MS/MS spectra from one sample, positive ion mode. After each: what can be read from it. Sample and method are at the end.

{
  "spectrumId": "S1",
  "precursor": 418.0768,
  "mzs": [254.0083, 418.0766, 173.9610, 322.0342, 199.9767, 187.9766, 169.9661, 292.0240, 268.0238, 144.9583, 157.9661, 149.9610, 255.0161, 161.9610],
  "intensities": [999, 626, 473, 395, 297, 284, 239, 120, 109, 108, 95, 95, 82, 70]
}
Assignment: Reads as inorganic or metal-containing ion. Confidence 0.80. Collision energy 30.

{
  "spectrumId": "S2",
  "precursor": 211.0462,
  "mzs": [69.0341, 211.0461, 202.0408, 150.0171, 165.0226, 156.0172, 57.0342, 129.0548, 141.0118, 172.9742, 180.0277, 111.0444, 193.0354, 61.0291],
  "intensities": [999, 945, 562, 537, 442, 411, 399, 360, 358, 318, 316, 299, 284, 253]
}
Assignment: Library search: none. Formula: undetermined. Precursor loses H2O to 193.0354. Low-mass fragments fit 129.0548 C6H9O3+. Collision energy 30.

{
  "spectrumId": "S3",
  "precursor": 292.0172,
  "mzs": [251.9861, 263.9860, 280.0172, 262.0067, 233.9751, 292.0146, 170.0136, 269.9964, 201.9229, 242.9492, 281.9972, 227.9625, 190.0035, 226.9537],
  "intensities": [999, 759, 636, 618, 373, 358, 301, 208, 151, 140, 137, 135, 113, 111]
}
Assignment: Reads as inorganic or metal-containing ion. Confidence 0.65. Collision energy 30.

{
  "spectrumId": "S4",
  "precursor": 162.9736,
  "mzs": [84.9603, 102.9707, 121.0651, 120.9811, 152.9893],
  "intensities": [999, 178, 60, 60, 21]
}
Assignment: Reads as inorganic or metal-containing ion. Confidence 0.80. Collision energy 30.

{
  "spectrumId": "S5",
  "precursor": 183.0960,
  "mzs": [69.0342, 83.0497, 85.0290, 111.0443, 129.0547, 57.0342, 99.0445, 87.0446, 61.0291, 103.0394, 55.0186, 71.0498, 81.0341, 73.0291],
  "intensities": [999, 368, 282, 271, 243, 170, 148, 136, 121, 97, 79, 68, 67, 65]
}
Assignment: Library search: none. Formula: undetermined. Collision energy 30.

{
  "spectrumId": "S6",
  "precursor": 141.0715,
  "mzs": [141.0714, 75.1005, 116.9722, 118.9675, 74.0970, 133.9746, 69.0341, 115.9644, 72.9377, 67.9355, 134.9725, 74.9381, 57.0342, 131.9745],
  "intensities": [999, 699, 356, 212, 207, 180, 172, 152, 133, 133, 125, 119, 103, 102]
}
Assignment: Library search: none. Formula: undetermined. Collision energy 30.

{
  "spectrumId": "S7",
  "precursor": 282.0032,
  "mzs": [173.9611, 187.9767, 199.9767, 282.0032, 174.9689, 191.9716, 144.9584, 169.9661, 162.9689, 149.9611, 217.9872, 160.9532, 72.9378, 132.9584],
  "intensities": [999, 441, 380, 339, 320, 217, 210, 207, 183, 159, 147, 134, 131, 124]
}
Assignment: Reads as inorganic or metal-containing ion. Confidence 0.80. Collision energy 30.

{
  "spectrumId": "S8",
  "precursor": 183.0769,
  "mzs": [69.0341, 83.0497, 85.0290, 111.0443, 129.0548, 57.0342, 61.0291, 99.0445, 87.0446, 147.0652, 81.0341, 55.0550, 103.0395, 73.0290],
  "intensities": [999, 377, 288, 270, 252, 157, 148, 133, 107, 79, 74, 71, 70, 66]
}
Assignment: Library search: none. Formula: undetermined. Low-mass fragments fit 129.0548 C6H9O3+, 111.0443 C6H7O2+, 103.0395 C4H7O3+, 99.0445 C5H7O2+, 87.0446 C4H7O2+, 85.0290 C4H5O2+, 83.0497 C5H7O+, 81.0341 C5H5O+, 73.0290 C3H5O2+, 69.0341 C4H5O+. Collision energy 30.

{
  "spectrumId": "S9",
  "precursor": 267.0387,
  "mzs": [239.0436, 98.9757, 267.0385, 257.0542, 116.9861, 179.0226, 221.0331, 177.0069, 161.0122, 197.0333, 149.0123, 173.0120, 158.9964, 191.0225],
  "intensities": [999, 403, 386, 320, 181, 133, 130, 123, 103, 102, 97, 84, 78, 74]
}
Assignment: Reads as metal adduct ion. Confidence 0.75. Collision energy 30.

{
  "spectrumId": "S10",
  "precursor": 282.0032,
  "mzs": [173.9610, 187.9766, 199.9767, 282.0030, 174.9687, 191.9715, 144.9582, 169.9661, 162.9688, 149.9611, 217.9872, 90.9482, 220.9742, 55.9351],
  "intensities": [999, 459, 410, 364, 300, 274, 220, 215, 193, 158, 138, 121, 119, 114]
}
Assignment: Reads as inorganic or metal-containing ion. Confidence 0.80. Collision energy 30.

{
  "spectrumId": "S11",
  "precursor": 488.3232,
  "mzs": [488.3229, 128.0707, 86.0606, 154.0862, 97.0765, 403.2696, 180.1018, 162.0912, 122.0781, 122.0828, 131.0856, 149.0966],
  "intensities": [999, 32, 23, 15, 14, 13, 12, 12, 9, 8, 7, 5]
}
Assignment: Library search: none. Formula: undetermined. Low-mass fragments fit 149.0966 C10H13O+, 131.0856 C10H11+, 128.0707 C6H10NO2+, 97.0765 C5H9N2+, 86.0606 C4H8NO+. Collision energy 30.

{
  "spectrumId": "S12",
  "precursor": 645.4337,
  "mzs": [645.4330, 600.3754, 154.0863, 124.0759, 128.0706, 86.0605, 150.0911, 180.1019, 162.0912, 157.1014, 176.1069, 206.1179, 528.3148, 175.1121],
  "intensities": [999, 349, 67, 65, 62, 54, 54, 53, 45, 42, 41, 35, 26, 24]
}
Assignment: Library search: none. Formula: undetermined. Low-mass fragments fit 157.1014 C12H13+, 154.0863 C8H12NO2+, 128.0706 C6H10NO2+, 124.0759 C7H10NO+, 86.0605 C4H8NO+. Collision energy 30.

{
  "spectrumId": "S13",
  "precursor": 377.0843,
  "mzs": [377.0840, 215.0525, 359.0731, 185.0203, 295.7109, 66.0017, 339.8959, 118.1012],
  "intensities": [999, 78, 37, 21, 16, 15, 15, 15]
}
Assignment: [M+Na]+ of C16H18O9; a weak lead is Chlorogenic Acid, O=C(C=Cc1ccc(O)c(O)c1)OC1CC(O)(C(=O)O)CC(O)C1O or something close to it. Collision energy 30.

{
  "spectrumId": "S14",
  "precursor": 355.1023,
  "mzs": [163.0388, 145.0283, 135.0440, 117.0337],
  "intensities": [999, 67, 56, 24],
  "label": ["C9H7O3+ caffeoyl acylium", "C9H5O2+", "C8H7O2+", ""]
}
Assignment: Likely Chlorogenic Acid, O=C(C=Cc1ccc(O)c(O)c1)OC1CC(O)(C(=O)O)CC(O)C1O (C16H18O9, [M+H]+). Class: Cinnamic acids and derivatives. Confidence 0.87. Collision energy 30.
Possible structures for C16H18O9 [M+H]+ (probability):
0.87 Chlorogenic Acid, O=C(C=Cc1ccc(O)c(O)c1)OC1CC(O)(C(=O)O)CC(O)C1O
0.04 Cryptochlorogenic acid, O=C(C=Cc1ccc(O)c(O)c1)OC1C(O)CC(O)(C(=O)O)CC1O
0.09 not listed

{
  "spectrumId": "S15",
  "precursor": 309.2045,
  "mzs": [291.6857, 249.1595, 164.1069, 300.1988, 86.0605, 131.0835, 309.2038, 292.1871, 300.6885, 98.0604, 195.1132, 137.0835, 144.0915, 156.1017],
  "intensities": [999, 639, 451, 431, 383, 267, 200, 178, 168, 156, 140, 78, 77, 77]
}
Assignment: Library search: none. Formula: undetermined. Low-mass fragments fit 98.0604 C5H8NO+, 86.0605 C4H8NO+. Collision energy 30.
